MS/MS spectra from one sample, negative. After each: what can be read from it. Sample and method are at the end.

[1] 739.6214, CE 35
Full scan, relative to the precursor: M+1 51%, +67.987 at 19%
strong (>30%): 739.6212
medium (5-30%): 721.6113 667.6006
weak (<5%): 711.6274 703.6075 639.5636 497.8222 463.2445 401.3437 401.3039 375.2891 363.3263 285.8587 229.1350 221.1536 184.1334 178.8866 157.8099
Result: Best ion formula, uncertain: C48H83O5-. (p = 0.54). tR 8.4 min.
Peak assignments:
221.1536 C14H21O2-
363.3263 C24H43O2-
375.2891 C24H39O3-
401.3039 C26H41O3-
401.3437 C27H45O2-
639.5636 C43H75O3-
667.6006 C45H79O3- (C3H4O2 lost)
703.6075 C48H79O3- (2 H2O lost)
711.6274 C47H83O4- (CO lost)
721.6113 C48H81O4- (H2O lost)
739.6212 C48H83O5- (precursor)

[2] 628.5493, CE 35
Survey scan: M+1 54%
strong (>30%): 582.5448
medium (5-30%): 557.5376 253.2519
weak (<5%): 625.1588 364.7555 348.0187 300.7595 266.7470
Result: Best ion formula, uncertain: C37H74NO6-. Class: Sphingolipids. (p = 0.75). tR 8.5 min.
Peak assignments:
253.2519 C17H33O-
582.5448 C36H72NO4- (CH2O2 lost)

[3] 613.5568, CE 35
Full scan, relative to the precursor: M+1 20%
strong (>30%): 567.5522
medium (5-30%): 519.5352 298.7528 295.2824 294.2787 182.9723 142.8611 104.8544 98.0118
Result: Reads as inorganic or metal-containing ion. (p = 0.65). tR 8.6 min.

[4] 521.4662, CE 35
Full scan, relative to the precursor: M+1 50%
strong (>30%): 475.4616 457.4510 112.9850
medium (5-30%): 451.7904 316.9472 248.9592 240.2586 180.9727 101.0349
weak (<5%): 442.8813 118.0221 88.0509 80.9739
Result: Neutral losses: CH2O2 to 475.4616, CH2O2 + H2O to 457.4510. tR 8.6 min.

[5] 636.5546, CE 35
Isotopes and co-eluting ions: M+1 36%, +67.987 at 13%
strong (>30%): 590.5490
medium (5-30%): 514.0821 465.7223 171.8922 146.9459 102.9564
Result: Best ion formula, uncertain: C39H74NO5-. (p = 0.75). tR 8.6 min.
Peak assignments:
590.5490 C38H72NO3- (CH2O2 lost)

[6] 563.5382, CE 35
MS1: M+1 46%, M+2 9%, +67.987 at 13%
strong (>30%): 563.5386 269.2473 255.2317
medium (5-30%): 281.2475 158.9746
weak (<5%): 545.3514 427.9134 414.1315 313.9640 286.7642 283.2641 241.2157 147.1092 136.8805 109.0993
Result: Ranked ion formulas (unconfirmed): C37H71O3- (49% of fragment height). If right, neutral C37H72O3, [M-H]-. If C37H71O3-: fragments: 283.2641 C18H35O2-, 281.2475 C18H33O2-, 269.2473 C17H33O2-, 255.2317 C16H31O2-, 241.2157 C15H29O2-. tR 8.6 min.

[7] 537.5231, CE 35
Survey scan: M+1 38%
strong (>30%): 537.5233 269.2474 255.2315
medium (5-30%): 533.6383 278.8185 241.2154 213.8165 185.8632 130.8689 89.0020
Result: Ranked ion formulas (unconfirmed): C35H69O3- (58% of fragment height). If right, neutral C35H70O3, [M-H]-. If C35H69O3-: assigned ions: 269.2474 C17H33O2-, 255.2315 C16H31O2-, 241.2154 C15H29O2-. tR 8.7 min.

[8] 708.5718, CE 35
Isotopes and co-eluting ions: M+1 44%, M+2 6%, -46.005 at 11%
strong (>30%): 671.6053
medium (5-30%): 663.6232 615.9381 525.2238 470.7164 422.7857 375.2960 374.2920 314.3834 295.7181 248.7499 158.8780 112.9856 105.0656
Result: Best ion formula, uncertain: C42H78NO7-. This ion alone may not settle the call. Much of the strong signal is not assigned to this ion. tR 8.7 min.

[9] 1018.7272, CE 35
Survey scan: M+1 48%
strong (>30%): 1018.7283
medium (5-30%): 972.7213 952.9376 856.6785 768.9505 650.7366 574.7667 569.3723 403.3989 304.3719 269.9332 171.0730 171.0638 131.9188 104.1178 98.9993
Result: Best ion formula, uncertain: C55H102NO15-. The selected precursor is its M+2 isotope peak. tR 8.8 min.

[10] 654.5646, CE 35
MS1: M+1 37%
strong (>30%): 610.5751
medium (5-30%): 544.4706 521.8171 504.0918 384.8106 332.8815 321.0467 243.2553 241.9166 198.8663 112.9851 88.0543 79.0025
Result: Reads as inorganic or metal-containing ion. (p = 0.65). tR 8.9 min.

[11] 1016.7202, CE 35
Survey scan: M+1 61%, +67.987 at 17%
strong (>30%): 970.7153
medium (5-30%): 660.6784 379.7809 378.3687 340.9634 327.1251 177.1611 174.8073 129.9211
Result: Best ion formula, uncertain: C55H102NO15-. (p = 0.69). tR 8.9 min.
Peak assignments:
340.9634 C8H5O15-
970.7153 C54H100NO13- (CH2O2 lost)

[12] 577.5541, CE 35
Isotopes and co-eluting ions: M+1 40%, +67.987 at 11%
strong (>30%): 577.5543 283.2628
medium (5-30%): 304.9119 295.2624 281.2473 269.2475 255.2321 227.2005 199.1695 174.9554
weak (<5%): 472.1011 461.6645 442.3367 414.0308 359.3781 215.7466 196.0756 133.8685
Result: Ranked ion formulas (unconfirmed): C38H73O3- (54% of fragment height). If right, neutral C38H74O3, [M-H]-. If C38H73O3-: fragment formulas: 295.2624 C19H35O2-, 283.2628 C18H35O2-, 281.2473 C18H33O2-, 269.2475 C17H33O2-, 255.2321 C16H31O2-, 227.2005 C14H27O2-, 199.1695 C12H23O2-. tR 9.1 min.

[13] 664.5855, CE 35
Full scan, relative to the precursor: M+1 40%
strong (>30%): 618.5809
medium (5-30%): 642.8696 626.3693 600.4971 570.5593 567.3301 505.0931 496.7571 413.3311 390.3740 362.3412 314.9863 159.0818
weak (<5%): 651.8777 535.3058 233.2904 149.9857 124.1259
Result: Best ion formula, uncertain: C41H78NO5-. (p = 0.74). tR 9.2 min.
Peak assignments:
159.0818 C11H11O-
362.3412 C24H44NO-
390.3740 C26H48NO-
570.5593 C39H72NO- (C2H6O4 lost)
618.5809 C40H76NO3- (CH2O2 lost)

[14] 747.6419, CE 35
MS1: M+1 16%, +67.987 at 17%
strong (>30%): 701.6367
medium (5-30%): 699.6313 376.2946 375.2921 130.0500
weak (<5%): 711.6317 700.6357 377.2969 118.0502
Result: Neutral losses: CH2O2 to 701.6367. Ranked ion formulas (unconfirmed): C49H83N2O3- (79% of fragment height). tR 9.4 min.

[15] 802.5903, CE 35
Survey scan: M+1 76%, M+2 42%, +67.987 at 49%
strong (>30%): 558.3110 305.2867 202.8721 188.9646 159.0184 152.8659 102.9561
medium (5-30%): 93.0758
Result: Best ion formula, uncertain: C43H86ClNNaO8-. This ion alone may not settle the call. (p = 0.70). tR 9.5 min.
Peak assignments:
102.9561 CHClNaO2-
159.0184 C5H9ClNaO2-
305.2867 C21H37O-

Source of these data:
Sample origin: Homo sapiens
Mass spectrometer: Obitrap ID-X Tribrid
Study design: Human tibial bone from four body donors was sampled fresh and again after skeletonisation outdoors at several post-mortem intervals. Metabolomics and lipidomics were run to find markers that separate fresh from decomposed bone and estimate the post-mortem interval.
Material: tibial bone
Time: 219 days post-mortem
Clinical group: deceased body donor
Decomposition stage: Skeletonised
Method: HILIC, negative ESI, metabolomics
Study: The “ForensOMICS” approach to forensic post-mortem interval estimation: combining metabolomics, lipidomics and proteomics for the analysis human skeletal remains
